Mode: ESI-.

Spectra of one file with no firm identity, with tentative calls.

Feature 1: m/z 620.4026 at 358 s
72.0452 67 C3H6NO-
73.0405 63 C2H5N2O-
78.9589 108
88.0403 146 C3H6NO2-
115.0877 91 C5H11N2O-
129.0670 76 C5H9N2O2-
129.1034 81 C6H13N2O-
193.1348 131 C11H17N2O-
210.1614 254 C11H20N3O-
228.1719 185 C11H22N3O2-
267.1830 82 C13H23N4O2-
341.2196 999 C16H29N4O4-
410.2413 69 C19H32N5O5-
495.3557 149 C26H47N4O5-
620.4085 271 C32H54N5O7- (precursor)
Call: Likely formula C32H55N5O7 ([M-H]-, ion C32H54N5O7-). Likely class: Peptidomimetics. Estimated probability 0.85.

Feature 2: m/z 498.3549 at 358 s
130.0876 220 C6H12NO2-
242.1877 108 C12H24N3O2-
356.2386 109
498.3561 999 C26H48N3O6- (precursor)
Call: Likely formula C26H49N3O6 ([M-H]-, ion C26H48N3O6-). A better scan would help confirm this. Estimated probability 0.88.

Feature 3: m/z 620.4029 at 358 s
88.0404 62 C3H6NO2-
129.0671 73 C5H9N2O2-
193.1349 113 C11H17N2O-
210.1614 83 C11H20N3O-
228.1720 123 C11H22N3O2-
267.1834 57 C13H23N4O2-
285.1934 67 C13H25N4O3-
323.2090 104 C16H27N4O3-
341.2197 876 C16H29N4O4-
410.2412 63 C19H32N5O5-
495.3558 192 C26H47N4O5-
620.4070 999 C32H54N5O7- (precursor)
Call: Likely formula C32H55N5O7 ([M-H]-, ion C32H54N5O7-). Likely class: Peptidomimetics. Estimated probability 0.86.

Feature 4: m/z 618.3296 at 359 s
115.0877 78 C5H11N2O-
119.0503 97 C8H7O-
141.0670 73 C6H9N2O2-
179.1191 288 C10H15N2O-
196.1456 163 C10H18N3O-
214.1562 176 C10H20N3O2-
253.1670 187 C12H21N4O2-
297.1570 76 C13H21N4O4-
377.2196 68 C19H29N4O4-
549.2592 233 C29H35N5O6-•
618.3298 999 C34H44N5O6- (precursor)
Call: Tentative composition C34H44N5O6-. Estimated probability 0.51.

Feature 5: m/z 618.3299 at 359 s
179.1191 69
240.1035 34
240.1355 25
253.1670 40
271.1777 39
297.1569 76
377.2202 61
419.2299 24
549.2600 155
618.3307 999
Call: No confident match or formula.

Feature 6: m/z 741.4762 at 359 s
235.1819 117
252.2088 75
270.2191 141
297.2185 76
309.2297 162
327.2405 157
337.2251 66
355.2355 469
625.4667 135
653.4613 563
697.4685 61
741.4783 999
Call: Not annotated.

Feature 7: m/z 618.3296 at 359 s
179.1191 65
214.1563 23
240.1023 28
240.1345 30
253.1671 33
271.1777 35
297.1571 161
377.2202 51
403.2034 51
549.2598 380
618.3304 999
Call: Unknown.

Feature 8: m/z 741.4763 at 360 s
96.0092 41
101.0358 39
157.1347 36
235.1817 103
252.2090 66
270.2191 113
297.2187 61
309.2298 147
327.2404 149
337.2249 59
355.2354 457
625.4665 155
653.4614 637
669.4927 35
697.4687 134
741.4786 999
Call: Small ions: 157.1347 C8H17N2O-, 101.0358 C3H5N2O2-, 96.0092 C4H2NO2-.

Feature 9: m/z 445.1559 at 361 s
279.0935 14 C20H11N2-
303.0930 26
307.0880 41 C21H11N2O-
348.0908 74 C23H12N2O2-•
376.0857 126
445.1562 999 C29H21N2O3- (precursor)
Call: Tentative composition C29H21N2O3-. Estimated probability 0.67.

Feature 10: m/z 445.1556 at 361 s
303.0932 27
307.0876 42 C21H11N2O-
348.0904 81 C23H12N2O2-•
376.0854 134
445.1559 999 C29H21N2O3- (precursor)
Call: Tentative composition C29H21N2O3-. Estimated probability 0.67.

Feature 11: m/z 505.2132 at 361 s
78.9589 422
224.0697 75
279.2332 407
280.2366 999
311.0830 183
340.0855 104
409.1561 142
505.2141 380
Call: Composition C32H29N2O4-; not identified further. A better scan would help confirm this. Some main peaks are unassigned, so the spectrum may be mixed.

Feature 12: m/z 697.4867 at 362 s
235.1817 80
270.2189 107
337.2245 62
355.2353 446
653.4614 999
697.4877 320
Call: No confident match or formula.

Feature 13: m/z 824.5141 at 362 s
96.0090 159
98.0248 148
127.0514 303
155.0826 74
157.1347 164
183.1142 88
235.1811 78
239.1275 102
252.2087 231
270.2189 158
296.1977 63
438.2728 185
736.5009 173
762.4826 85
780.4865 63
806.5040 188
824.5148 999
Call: Neutral losses: H2O to 806.5040. Small ions: 157.1347 C8H17N2O-, 155.0826 C7H11N2O2-, 127.0514 C5H7N2O2-, 98.0248 C4H4NO2-, 96.0090 C4H2NO2-.

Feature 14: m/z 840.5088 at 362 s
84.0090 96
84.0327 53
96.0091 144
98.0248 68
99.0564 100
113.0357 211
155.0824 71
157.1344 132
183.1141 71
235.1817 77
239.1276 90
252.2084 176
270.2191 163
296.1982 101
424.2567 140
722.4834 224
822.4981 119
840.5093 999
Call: Neutral losses: H2O to 822.4981. Small ions: 157.1344 C8H17N2O-, 155.0824 C7H11N2O2-, 113.0357 C4H5N2O2-, 99.0564 C4H7N2O-, 98.0248 C4H4NO2-, 96.0091 C4H2NO2-, 84.0090 C3H2NO2-.

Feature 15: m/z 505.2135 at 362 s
279.2334 34
280.2367 78
311.0832 112 C20H11N2O2-
312.0905 19
339.0780 31 C21H11N2O3-
340.0857 272 C21H12N2O3-•
393.1247 32 C25H17N2O3-
409.1564 330 C26H21N2O3-
505.2138 999 C32H29N2O4- (precursor)
Call: Tentatively Asterriquinone, C=CC(C)(C)n1cc(C2=C(O)C(=O)C(c3cn(C(C)(C)C=C)c4ccccc34)=C(O)C2=O)c2ccccc21 (C32H30N2O4, [M-H]-). Likely class: Indoles and derivatives. Estimated probability 0.56.
Ranked candidates for C32H30N2O4 [M-H]-: Asterriquinone, C=CC(C)(C)n1cc(C2=C(O)C(=O)C(c3cn(C(C)(C)C=C)c4ccccc34)=C(O)C2=O)c2ccccc21: 56% | C=CC(C)(C)n1cc(C2=C(O)C(=O)C(c3cc4ccccc4n3C(C)(C)C=C)=C(O)C2=O)c2ccccc21: 6% | C=CC(C)(C)c1[nH]c2ccccc2c1C1=C(O)C(=O)C(c2cn(C(C)(C)C=C)c3ccccc23)=C(O)C1=O (in silico): 5% | something else: 33%

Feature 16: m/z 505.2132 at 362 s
279.2329 48
280.2366 120
311.0829 117 C20H11N2O2-
339.0773 32 C21H11N2O3-
340.0854 294 C21H12N2O3-•
393.1257 28 C25H17N2O3-
409.1560 330 C26H21N2O3-
505.2133 999 C32H29N2O4- (precursor)
Call: Tentatively Asterriquinone, C=CC(C)(C)n1cc(C2=C(O)C(=O)C(c3cn(C(C)(C)C=C)c4ccccc34)=C(O)C2=O)c2ccccc21 (C32H30N2O4, [M-H]-). Likely class: Indoles and derivatives. Estimated probability 0.56.
Ranked candidates for C32H30N2O4 [M-H]-: Asterriquinone, C=CC(C)(C)n1cc(C2=C(O)C(=O)C(c3cn(C(C)(C)C=C)c4ccccc34)=C(O)C2=O)c2ccccc21: 56% | C=CC(C)(C)n1cc(C2=C(O)C(=O)C(c3cc4ccccc4n3C(C)(C)C=C)=C(O)C2=O)c2ccccc21: 6% | C=CC(C)(C)c1[nH]c2ccccc2c1C1=C(O)C(=O)C(c2cn(C(C)(C)C=C)c3ccccc23)=C(O)C1=O (in silico): 5% | something else: 33%

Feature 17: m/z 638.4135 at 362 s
88.0403 767 C3H6NO2-
115.0877 310 C5H11N2O-
427.2199 999 C19H31N4O7-
608.4044 285 C31H54N5O7-
638.4160 998 C32H56N5O8- (precursor)
Call: Likely formula C32H57N5O8 ([M-H]-, ion C32H56N5O8-). A better scan would help confirm this. Estimated probability 0.92.

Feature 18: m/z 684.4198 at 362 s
61.9880 185
88.0403 234 C3H6NO2-
327.2035 227
497.3709 190
608.4031 468 C31H54N5O7-
638.4145 999 C32H56N5O8-
Call: Composition C33H58N5O10-; not identified further. A better scan would help confirm this. Estimated probability 0.96.

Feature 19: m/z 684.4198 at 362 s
61.9880 78
327.2043 88 C15H27N4O4-
497.3703 60
608.4036 209 C31H54N5O7-
638.4141 999 C32H56N5O8-
Call: Composition C33H58N5O10-; not identified further. A better scan would help confirm this. Estimated probability 0.96.

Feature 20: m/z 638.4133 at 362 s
88.0403 787 C3H6NO2-
115.0878 277 C5H11N2O-
427.2197 999 C19H31N4O7-
638.4150 931 C32H56N5O8- (precursor)
Call: Likely formula C32H57N5O8 ([M-H]-, ion C32H56N5O8-). A better scan would help confirm this. Estimated probability 0.92.

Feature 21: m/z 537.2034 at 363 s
407.1401 82 C26H19N2O3-
423.1353 325 C26H19N2O4-
451.1299 82 C27H19N2O5-
504.2059 188
537.2021 999 C32H29N2O6- (precursor)
Call: Tentative composition C32H29N2O6-. Estimated probability 0.57.

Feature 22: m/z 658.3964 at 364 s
88.0405 193 C3H6NO2-
129.0672 175 C5H9N2O2-
129.1034 189 C6H13N2O-
193.1345 180 C11H17N2O-
210.1612 272 C11H20N3O-
224.1770 197 C12H22N3O-
228.1719 250 C11H22N3O2-
341.2195 698 C16H29N4O4-
355.2353 631 C17H31N4O4-
483.3554 283 C25H47N4O5-
497.3709 214 C26H49N4O5-
620.4022 185
622.4183 999 C32H56N5O7-
Call: Tentative composition C32H57ClN5O7-. Estimated probability 0.58.

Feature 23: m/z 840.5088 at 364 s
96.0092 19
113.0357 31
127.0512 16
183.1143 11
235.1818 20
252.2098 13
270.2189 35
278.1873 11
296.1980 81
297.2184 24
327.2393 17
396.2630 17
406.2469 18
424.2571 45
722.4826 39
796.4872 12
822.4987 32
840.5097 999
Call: Neutral losses: H2O to 822.4987. Small ions: 127.0512 C5H7N2O2-, 113.0357 C4H5N2O2-, 96.0092 C4H2NO2-.

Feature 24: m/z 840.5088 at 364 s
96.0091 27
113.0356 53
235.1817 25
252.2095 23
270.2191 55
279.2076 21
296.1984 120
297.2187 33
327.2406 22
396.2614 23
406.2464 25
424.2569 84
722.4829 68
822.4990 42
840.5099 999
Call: Neutral losses: H2O to 822.4990. Small ions: 113.0356 C4H5N2O2-, 96.0091 C4H2NO2-.

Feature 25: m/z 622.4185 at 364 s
380.2806 21
608.4031 999 C31H54N5O7-
609.4061 354
610.4088 71
622.4186 216 C32H56N5O7- (precursor)
Call: Likely formula C32H57N5O7 ([M-H]-, ion C32H56N5O7-). Likely class: Peptidomimetics. A better scan would help confirm this. Estimated probability 0.91.
